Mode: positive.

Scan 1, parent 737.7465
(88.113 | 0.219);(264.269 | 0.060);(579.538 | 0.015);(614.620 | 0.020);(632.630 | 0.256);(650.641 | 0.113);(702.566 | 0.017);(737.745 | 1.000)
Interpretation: Low-mass fragments fit 88.113 C5H14N+. Candidate ion formulas, none certain: C47H97N2O3+ 0.28. Retention time: 532 s.

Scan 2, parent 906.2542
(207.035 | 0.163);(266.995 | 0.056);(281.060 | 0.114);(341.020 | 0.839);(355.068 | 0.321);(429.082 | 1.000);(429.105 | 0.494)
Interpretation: Reads as siloxane background ion. This scan alone may not settle the call. Retention time: 563 s.

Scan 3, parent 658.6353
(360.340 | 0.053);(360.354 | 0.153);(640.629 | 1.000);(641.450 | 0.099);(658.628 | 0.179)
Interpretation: Reads as inorganic or metal-containing ion. Retention time: 546 s.

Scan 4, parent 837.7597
(184.063 | 0.007);(523.470 | 0.013) C33H63O4+;(538.469 | 0.038);(538.492 | 0.038);(549.474 | 0.039) C34H63NO4+•;(549.493 | 0.032);(551.512 | 0.052) C34H67N2O3+;(555.497 | 0.052) C34H67O5+;(563.494 | 0.039) C35H65NO4+•;(564.492 | 0.039);(564.512 | 0.124);(575.501 | 0.013) C32H67N2O6+;(577.500 | 0.059);(577.521 | 0.040) C37H69O4+;(578.504 | 0.093) C35H66N2O4+•;(651.519 | 0.014);(652.483 | 0.028);(652.522 | 0.021);(652.535 | 0.083);(652.549 | 0.021) C39H74NO6+;(654.630 | 0.028);(837.757 | 1.000) C51H101N2O6+ (precursor)
Interpretation: Tentative composition C51H101N2O6+. This ion alone may not settle the call. Retention time: 619 s.

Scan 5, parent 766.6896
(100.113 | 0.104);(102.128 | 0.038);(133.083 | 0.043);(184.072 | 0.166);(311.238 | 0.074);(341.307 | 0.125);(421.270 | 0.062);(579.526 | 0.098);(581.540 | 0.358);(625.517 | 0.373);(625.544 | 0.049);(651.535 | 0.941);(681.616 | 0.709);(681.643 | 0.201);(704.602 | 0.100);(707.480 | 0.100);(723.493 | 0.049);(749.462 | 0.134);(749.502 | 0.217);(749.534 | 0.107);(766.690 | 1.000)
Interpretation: Tentative composition C47H92NO6+. This spectrum alone may not be enough to confirm it. Retention time: 548 s.

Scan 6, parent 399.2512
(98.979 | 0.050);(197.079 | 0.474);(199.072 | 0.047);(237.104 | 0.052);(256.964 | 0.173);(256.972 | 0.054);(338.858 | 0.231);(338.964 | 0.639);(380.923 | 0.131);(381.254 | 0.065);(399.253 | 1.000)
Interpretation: Tentative composition C18H40O7P+. This spectrum alone may not be enough to confirm it. Retention time: 569 s.

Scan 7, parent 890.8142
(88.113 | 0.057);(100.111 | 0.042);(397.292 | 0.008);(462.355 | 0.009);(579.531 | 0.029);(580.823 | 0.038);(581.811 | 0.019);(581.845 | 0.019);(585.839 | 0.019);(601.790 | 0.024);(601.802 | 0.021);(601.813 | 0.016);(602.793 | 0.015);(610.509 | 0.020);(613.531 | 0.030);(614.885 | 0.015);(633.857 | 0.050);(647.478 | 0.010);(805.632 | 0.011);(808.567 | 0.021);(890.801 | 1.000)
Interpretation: Tentative composition C56H108NO6+. Retention time: 609 s.

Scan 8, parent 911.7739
(826.668 | 0.065);(826.702 | 0.430) C56H92NO3+ (loss of CH11NO3);(851.717 | 0.131);(911.775 | 1.000) C57H103N2O6+ (precursor)
Interpretation: Tentative composition C57H103N2O6+. This ion alone may not settle the call. Retention time: 604 s.

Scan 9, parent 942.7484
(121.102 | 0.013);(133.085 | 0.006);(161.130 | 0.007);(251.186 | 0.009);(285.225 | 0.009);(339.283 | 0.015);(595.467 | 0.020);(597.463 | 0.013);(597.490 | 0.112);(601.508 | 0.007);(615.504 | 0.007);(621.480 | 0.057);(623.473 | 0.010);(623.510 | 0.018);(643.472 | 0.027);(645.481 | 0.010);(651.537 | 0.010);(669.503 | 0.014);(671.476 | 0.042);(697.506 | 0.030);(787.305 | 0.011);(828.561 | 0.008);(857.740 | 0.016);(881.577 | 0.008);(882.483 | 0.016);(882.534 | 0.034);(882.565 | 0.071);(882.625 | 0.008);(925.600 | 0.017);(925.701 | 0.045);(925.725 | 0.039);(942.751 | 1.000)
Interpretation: Composition C61H100NO6+; not identified further. Retention time: 587 s.

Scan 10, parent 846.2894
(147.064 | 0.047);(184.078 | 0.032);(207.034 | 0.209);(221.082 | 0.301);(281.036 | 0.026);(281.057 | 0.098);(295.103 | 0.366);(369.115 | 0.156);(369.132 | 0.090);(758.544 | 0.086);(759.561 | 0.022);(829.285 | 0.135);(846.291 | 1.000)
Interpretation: Reads as siloxane background ion. Retention time: 562 s.

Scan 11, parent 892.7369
(88.112 | 0.010);(313.268 | 0.011);(323.096 | 0.023);(547.475 | 0.130);(549.472 | 0.017) C34H63NO4+•;(575.391 | 0.021);(575.501 | 0.007) C37H67O4+;(577.517 | 0.035) C37H69O4+;(579.528 | 0.012);(591.501 | 0.021);(593.480 | 0.018);(593.513 | 0.051) C37H69O5+;(595.477 | 0.012);(597.474 | 0.015) C38H63NO4+•;(601.524 | 0.006);(619.458 | 0.026) C40H61NO4+•;(619.515 | 0.015) C38H69NO5+•;(619.543 | 0.021) C43H71O2+;(623.502 | 0.024) C41H67O4+;(649.522 | 0.005) C43H69O4+;(810.597 | 0.030);(827.658 | 0.047);(827.690 | 0.032) C56H91O4+ (loss of CH7NO2);(834.561 | 0.011);(834.611 | 0.011);(857.708 | 0.091);(857.736 | 0.007);(875.691 | 0.060);(875.730 | 0.007);(875.774 | 0.022);(875.822 | 0.015);(892.738 | 1.000) C57H98NO6+ (precursor)
Interpretation: Tentative composition C57H98NO6+. Retention time: 592 s.

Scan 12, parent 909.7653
(611.496 | 0.060) C35H67N2O6+;(612.496 | 0.091) C39H66NO4+;(849.669 | 0.018);(875.701 | 0.072);(909.760 | 1.000) C57H101N2O6+ (precursor)
Interpretation: Tentative composition C57H101N2O6+. This ion alone may not settle the call. Retention time: 601 s.

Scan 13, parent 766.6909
(184.076 | 0.039) C12H10NO+;(341.308 | 0.101) C24H39N+•;(385.276 | 0.034);(421.265 | 0.036);(465.402 | 0.046);(467.407 | 0.095) C29H55O4+;(493.425 | 0.216) C31H57O4+;(495.440 | 0.292) C31H59O4+;(521.440 | 0.048);(521.457 | 0.191) C33H61O4+;(523.470 | 0.161) C33H63O4+;(549.478 | 0.041);(549.496 | 0.125);(551.502 | 0.152) C35H67O4+;(577.521 | 0.169) C37H69O4+;(579.534 | 0.067) C37H71O4+;(581.541 | 0.222);(625.523 | 0.243);(651.534 | 0.818);(748.755 | 0.092);(749.492 | 0.202);(749.532 | 0.136);(766.686 | 1.000) C47H92NO6+ (precursor)
Interpretation: Tentative composition C47H92NO6+. Retention time: 591 s.

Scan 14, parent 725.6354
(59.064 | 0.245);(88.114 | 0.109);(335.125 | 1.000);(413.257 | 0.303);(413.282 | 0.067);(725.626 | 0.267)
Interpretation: Tentative composition C43H85N2O6+. This ion alone may not settle the call. Retention time: 546 s.

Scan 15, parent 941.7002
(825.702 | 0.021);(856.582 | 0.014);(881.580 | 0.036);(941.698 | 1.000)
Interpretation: Tentative composition C59H98KO6+. This ion alone may not settle the call. Retention time: 607 s.

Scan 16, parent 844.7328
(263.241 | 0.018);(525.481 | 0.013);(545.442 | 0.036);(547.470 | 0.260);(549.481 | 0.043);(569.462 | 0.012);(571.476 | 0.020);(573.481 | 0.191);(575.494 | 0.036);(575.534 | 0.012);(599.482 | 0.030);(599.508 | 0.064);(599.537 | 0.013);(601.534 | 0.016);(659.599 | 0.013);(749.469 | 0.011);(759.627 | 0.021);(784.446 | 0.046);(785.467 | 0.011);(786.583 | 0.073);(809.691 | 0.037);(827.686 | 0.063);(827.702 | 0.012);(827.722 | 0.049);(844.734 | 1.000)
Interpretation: Composition C53H98NO6+; not identified further. Retention time: 591 s.

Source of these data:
Species: Rattus norvegicus
This injection: strain: high capacity runner (HCR); method: positive mode; material: isolated skeletal muscle mitochondria (gastrocnemius); treatment: 10 minutes exercise
Title: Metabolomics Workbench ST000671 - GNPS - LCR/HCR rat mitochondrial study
Keywords: Metabolomics Workbench, ST000671, MS analysis
Repository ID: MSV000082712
